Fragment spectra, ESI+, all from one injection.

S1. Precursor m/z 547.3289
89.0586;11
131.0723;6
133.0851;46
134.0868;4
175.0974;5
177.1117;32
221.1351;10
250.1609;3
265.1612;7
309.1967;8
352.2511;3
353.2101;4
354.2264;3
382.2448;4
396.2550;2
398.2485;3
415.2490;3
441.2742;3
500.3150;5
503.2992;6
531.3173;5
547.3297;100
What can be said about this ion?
[M+H]+ of C24H50O13; best candidate, uncertain: dodecaethylene glycol, OCCOCCOCCOCCOCCOCCOCCOCCOCCOCCOCCOCCO. This scan alone may not settle the call. Estimated probability 0.55. tR 174 s.
Possible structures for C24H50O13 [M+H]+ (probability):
- 55% dodecaethylene glycol, OCCOCCOCCOCCOCCOCCOCCOCCOCCOCCOCCOCCO
- 9% OCCOCCOCCOCCOCCOCCCCOCCOCCOCCOCCOCCOO
- 3% COC(COCCOCCOCCOCCOCCOCCOCCOCCOCCOCCO)OC
- 33% not listed
Fragment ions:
- 547.3297 C24H51O13+ (precursor)
- 415.2490 C18H39O10+
- 177.1117 C8H17O4+
- 175.0974 C8H15O4+
- 133.0851 C6H13O3+
- 89.0586 C4H9O2+

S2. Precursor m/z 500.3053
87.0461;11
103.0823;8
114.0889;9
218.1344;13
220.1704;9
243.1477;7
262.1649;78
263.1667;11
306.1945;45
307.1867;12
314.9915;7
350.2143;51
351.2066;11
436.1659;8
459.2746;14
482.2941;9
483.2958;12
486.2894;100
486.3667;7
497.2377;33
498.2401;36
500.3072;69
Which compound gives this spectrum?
Best ion formula, uncertain: C22H46NO11+. Another ion of the same compound would help confirm this. Estimated probability 0.69. tR 164 s.
Fragment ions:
- 500.3072 C22H46NO11+ (precursor)
- 486.2894 C21H44NO11+ (loss of CH2)
- 482.2941 C22H44NO10+ (loss of H2O)
- 459.2746 C20H43O11+ (loss of C2H3N)
- 350.2143 C16H32NO7+
- 262.1649 C12H24NO5+
- 220.1704 C14H22NO+

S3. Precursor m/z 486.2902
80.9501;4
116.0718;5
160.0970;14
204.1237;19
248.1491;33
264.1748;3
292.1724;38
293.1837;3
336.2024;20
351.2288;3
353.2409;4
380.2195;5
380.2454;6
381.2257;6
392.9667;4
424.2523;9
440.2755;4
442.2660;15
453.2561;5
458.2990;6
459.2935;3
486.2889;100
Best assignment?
Precursor loses CO to 458.2990. By mass alone: 116.0718 C5H10NO2+. tR 156 s.

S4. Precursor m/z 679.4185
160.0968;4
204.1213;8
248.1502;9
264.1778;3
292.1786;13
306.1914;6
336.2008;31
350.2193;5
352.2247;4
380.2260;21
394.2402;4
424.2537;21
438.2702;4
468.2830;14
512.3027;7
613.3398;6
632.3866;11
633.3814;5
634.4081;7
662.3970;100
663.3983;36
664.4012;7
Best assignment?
Best ion formula, uncertain: C30H63O16+. This scan alone may not settle the call. tR 178 s.

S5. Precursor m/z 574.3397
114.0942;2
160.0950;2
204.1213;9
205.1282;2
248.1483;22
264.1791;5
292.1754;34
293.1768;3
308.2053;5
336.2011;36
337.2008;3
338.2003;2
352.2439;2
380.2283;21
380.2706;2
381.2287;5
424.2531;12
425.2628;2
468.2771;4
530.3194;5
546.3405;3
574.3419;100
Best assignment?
Ranked ion formulas (unconfirmed): C29H52NO8S+, score 0.27. tR 169 s.

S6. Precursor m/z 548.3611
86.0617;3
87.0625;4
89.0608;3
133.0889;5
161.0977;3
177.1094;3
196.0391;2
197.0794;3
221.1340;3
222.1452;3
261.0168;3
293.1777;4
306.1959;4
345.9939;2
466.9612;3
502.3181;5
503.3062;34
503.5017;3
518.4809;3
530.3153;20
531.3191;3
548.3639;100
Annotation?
Best ion formula, uncertain: C24H54NO12+. Class: Organooxygen compounds. This scan alone may not settle the call. Estimated probability 0.72. tR 170 s.
Possible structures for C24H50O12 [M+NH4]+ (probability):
- 10% CCOCCOCCOCCOCCOCCOCCOCCOCCOCCOCCOCCO (in silico)
- 90% not listed
Fragment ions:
- 548.3639 C24H54NO12+ (precursor)
- 503.3062 C22H47O12+ (loss of C2H7N)
- 502.3181 C22H48NO11+ (loss of C2H6O)
- 221.1340 C17H17+
- 197.0794 C10H13O4+
- 161.0977 C11H13O+
- 89.0608 C4H9O2+

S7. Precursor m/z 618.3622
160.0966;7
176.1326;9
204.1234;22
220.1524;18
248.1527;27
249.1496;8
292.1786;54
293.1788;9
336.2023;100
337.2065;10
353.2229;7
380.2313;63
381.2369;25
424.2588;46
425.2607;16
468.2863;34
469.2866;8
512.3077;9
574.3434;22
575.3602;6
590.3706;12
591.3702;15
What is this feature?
Precursor loses CO to 590.3706. Ranked ion formulas (unconfirmed): C34H52NO9+, score 0.15; C27H57NO12P+, score 0.14. tR 173 s.

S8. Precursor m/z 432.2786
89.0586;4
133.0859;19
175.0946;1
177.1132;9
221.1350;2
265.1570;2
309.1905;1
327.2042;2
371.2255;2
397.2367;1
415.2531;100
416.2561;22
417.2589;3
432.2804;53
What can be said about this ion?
[M+NH4]+ of C18H38O10, probably Nonaethylene glycol, OCCOCCOCCOCCOCCOCCOCCOCCOCCO. Class: Organooxygen compounds. Estimated probability 0.87. tR 154 s.
Possible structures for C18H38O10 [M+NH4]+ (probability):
- 87% Nonaethylene glycol, OCCOCCOCCOCCOCCOCCOCCOCCOCCO
- 13% not listed
Fragment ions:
- 432.2804 C18H42NO10+ (precursor)
- 415.2531 C18H39O10+ (loss of NH3)
- 177.1132 C8H17O4+ from *CCOCCOCCOCCO
- 133.0859 C6H13O3+ from *CCOCCOCCO

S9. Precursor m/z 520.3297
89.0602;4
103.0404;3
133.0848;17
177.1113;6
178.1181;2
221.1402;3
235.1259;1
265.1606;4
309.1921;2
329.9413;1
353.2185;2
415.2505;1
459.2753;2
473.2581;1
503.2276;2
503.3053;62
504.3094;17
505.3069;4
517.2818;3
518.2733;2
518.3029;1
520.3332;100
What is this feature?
[M+NH4]+ of C22H46O12, probably undecaethylene glycol, OCCOCCOCCOCCOCCOCCOCCOCCOCCOCCOCCO. Class: Organooxygen compounds. Estimated probability 0.84. tR 170 s.
Possible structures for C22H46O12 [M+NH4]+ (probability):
- 84% undecaethylene glycol, OCCOCCOCCOCCOCCOCCOCCOCCOCCOCCOCCO
- 16% not listed
Fragment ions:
- 520.3332 C22H50NO12+ (precursor)
- 503.3053 C22H47O12+ (loss of NH3)
- 265.1606 C19H21O+
- 177.1113 C8H17O4+ from *CCOCCOCCOCCO
- 133.0848 C6H13O3+ from *CCOCCOCCO
- 103.0404 C4H7O3+
- 89.0602 C4H9O2+ from *CCOCCO

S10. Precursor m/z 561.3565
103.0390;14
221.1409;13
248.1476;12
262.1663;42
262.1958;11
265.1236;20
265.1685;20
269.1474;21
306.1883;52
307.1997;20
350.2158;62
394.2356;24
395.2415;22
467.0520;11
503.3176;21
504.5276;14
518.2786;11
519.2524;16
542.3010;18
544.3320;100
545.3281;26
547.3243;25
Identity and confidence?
Best ion formula, uncertain: C24H53N2O12+. This scan alone may not settle the call. Estimated probability 0.72. tR 170 s.
Fragment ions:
- 545.3281 C23H49N2O12+ (loss of CH4)
- 544.3320 C24H50NO12+ (loss of NH3)
- 503.3176 C21H47N2O11+ (loss of C3H6O)
- 307.1997 C17H27N2O3+
- 269.1474 C13H21N2O4+
- 265.1685 C18H21N2+
- 265.1236 C18H17O2+
- 262.1663 C12H24NO5+
- 248.1476 C11H22NO5+
- 103.0390 C4H7O3+

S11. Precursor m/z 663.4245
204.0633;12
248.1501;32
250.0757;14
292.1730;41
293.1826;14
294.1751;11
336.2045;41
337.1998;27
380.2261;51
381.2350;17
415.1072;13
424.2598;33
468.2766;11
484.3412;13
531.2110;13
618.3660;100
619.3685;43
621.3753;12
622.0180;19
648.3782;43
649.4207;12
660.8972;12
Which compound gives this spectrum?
Precursor loses C3H6 to 621.3753, C2H7N to 618.3660. tR 175 s.

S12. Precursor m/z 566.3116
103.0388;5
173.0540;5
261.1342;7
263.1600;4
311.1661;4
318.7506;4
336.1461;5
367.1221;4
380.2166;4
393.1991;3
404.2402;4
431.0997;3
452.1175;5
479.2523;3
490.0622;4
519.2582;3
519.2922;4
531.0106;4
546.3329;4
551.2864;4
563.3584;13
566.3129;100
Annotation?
Best ion formula, uncertain: C24H49NNaO12+. Another ion of the same compound would help confirm this. tR 169 s.

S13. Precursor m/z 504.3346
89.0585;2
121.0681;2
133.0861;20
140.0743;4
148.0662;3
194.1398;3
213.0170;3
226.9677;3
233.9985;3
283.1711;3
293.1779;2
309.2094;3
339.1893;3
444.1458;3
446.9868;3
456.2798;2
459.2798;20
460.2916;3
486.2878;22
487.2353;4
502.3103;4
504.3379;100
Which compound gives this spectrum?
Best ion formula, uncertain: C22H50NO11+. The call may need more than this one scan. tR 165 s.

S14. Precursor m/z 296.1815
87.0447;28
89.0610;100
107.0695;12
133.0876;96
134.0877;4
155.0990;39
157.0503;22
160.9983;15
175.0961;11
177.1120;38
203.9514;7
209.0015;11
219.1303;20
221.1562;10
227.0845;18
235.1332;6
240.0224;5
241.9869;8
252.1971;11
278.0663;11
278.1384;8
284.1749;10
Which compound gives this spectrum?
By mass alone: 107.0695 C4H11O3+, 89.0610 C4H9O2+, 87.0447 C4H7O2+. tR 178 s.

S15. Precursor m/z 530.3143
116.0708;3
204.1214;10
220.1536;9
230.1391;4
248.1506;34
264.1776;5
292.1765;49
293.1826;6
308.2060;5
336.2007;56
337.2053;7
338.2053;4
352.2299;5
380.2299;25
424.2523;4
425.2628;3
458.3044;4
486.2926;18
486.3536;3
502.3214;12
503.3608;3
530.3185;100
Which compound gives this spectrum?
Precursor loses CO to 502.3214. Ranked ion formulas (unconfirmed): C27H48NO7S+, score 0.57; C30H44NO7+, score 0.41. The first would be C27H47NO7S as [M+H]+. Under C27H48NO7S+: fragments: 502.3214 C26H48NO6S+, 486.2926 C25H44NO6S+, 424.2523 C23H38NO4S+, 292.1765 C13H26NO6+, 248.1506 C11H22NO5+, 230.1391 C11H20NO4+, 220.1536 C10H22NO4+, 204.1214 C9H18NO4+, 116.0708 C5H10NO2+. tR 165 s.

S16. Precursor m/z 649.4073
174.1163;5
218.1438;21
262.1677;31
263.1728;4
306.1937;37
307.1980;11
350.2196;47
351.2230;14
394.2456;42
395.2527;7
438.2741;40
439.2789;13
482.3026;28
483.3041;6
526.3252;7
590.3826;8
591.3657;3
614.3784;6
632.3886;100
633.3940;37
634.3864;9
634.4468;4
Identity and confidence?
Best ion formula, uncertain: C28H61N2O14+. Another ion of the same compound would help confirm this. Estimated probability 0.60. tR 177 s.
Fragment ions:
- 632.3886 C28H58NO14+ (loss of NH3)
- 614.3784 C28H56NO13+ (loss of H2O + NH3)

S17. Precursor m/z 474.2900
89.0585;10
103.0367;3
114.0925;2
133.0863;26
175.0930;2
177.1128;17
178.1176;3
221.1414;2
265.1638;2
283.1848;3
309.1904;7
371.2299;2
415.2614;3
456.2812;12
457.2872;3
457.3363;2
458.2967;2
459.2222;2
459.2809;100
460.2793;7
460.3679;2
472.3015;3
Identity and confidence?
Precursor loses H2O to 456.2812. By mass alone: 89.0585 C4H9O2+. tR 160 s.

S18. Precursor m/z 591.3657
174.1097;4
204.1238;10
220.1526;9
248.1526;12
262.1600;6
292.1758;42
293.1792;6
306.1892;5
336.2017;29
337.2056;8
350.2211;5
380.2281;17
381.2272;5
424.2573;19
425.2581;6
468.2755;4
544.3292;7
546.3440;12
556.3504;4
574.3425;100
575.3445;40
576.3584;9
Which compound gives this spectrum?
Best ion formula, uncertain: C26H55O14+. This scan alone may not settle the call. tR 170 s.

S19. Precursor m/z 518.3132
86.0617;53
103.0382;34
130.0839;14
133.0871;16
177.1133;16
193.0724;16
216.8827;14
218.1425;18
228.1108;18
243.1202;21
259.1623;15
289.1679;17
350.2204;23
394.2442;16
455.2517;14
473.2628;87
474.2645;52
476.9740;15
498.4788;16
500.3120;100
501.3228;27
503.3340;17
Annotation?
By mass alone: 103.0382 C4H7O3+, 86.0617 C4H8NO+. tR 165 s.

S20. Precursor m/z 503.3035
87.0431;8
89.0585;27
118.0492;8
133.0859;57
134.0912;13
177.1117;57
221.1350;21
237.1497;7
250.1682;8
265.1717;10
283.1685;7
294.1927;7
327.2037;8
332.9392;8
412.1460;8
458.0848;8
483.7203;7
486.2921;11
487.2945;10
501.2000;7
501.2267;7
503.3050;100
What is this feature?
[M+H]+ of C22H46O12, probably undecaethylene glycol, OCCOCCOCCOCCOCCOCCOCCOCCOCCOCCOCCO. Class: Organooxygen compounds. Estimated probability 0.83. tR 170 s.
Possible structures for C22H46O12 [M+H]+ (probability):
- 83% undecaethylene glycol, OCCOCCOCCOCCOCCOCCOCCOCCOCCOCCOCCO
- 17% not listed
Fragment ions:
- 503.3050 C22H47O12+ (precursor)
- 327.2037 C14H31O8+ from *OCCOCCOCCOCCOCCOCCOCCO
- 237.1497 C14H21O3+
- 177.1117 C8H17O4+ from *CCOCCOCCOCCO
- 133.0859 C6H13O3+ from *CCOCCOCCO
- 89.0585 C4H9O2+ from *CCOCCO
- 87.0431 C4H7O2+

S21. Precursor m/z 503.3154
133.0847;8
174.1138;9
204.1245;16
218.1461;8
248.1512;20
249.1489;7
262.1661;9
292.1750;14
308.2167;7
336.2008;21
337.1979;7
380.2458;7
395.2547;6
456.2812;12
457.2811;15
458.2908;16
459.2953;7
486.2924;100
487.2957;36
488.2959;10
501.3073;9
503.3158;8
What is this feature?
Precursor loses NH3 to 486.2924, CH3NO to 458.2908. tR 160 s.

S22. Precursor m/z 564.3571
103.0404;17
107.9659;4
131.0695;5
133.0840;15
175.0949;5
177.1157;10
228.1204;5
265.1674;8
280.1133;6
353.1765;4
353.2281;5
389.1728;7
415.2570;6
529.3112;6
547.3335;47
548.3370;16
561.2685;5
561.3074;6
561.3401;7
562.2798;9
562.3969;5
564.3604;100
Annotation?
Best ion formula, uncertain: C24H54NO13+. Estimated probability 0.65. tR 176 s.
Fragment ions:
- 564.3604 C24H54NO13+ (precursor)
- 547.3335 C24H51O13+ (loss of NH3)
- 228.1204 C11H18NO4+
- 175.0949 C8H15O4+
- 133.0840 C6H13O3+
- 131.0695 C6H11O3+
- 103.0404 C4H7O3+

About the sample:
Mass spectrometer: maXis
Run type: blank
Title: skin swabs
MassIVE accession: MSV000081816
